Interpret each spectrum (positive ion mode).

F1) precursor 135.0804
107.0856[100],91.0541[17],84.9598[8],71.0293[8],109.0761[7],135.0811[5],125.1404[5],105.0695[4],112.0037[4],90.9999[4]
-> Ion C9H11O+, likely [M+H]+ of C9H10O; structure open. Likely class: Benzene and substituted derivatives. Observed at 272 s.
Assigned peaks: 135.0811 = C9H11O+ (precursor) | 107.0856 = C8H11+ (CO lost) | 105.0695 = C8H9+ (CH2O lost) | 91.0541 = C7H7+ (C2H4O lost)
Candidates for C9H10O [M+H]+, with the chance of each: 3,4-Dimethylbenzaldehyde, Cc1ccc(C=O)cc1C (15%) | 2,4-Dimethylbenzaldehyde, Cc1ccc(C=O)c(C)c1 (7%) | 3,5-Dimethylbenzaldehyde, Cc1cc(C)cc(C=O)c1 (4%) | something else (74%)

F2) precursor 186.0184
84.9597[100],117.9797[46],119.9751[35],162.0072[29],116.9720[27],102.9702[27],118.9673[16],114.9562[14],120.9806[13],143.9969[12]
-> Likely calcium adduct ion: CaC4H8N3O3+. Observed at 382 s.

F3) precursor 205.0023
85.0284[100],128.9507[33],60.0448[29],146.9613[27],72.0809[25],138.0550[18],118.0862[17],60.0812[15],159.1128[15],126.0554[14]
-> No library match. Formula: undetermined. Observed at 20 s.

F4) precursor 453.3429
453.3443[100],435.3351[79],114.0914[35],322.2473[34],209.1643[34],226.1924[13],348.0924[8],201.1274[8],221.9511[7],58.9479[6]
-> The ion is C24H45N4O4+. Observed at 177 s.
Assigned peaks: 453.3443 = C24H45N4O4+ (precursor) | 322.2473 = C18H32N3O2+ | 209.1643 = C12H21N2O+ | 201.1274 = C14H17O+ | 114.0914 = C6H12NO+

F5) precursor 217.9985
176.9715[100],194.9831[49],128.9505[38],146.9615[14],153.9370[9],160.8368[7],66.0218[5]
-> Likely inorganic or metal-containing ion. Observed at 292 s.

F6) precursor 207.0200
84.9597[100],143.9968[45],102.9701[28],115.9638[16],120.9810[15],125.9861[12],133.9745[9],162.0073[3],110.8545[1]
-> Likely inorganic or metal-containing ion. Observed at 281 s.

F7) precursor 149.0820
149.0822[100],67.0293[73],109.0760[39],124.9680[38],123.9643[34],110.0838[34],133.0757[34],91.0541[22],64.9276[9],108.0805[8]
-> The ion is C7H9N4+. Observed at 702 s.

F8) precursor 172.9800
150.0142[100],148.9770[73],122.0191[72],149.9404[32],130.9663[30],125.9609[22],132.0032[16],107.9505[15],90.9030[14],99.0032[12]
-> Likely inorganic or metal-containing ion. Observed at 109 s.

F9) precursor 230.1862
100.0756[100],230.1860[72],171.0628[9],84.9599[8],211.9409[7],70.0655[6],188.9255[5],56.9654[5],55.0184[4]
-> Tentative composition C11H24N3O2+. Observed at 22 s.
Assigned peaks: 230.1860 = C11H24N3O2+ (precursor) | 100.0756 = C5H10NO+ | 70.0655 = C4H8N+ | 55.0184 = C3H3O+

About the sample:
MS platform: Q Exactive
Run type: blank
Dataset: SEED - Saliva Dataset
Keywords: saliva, human, SEED
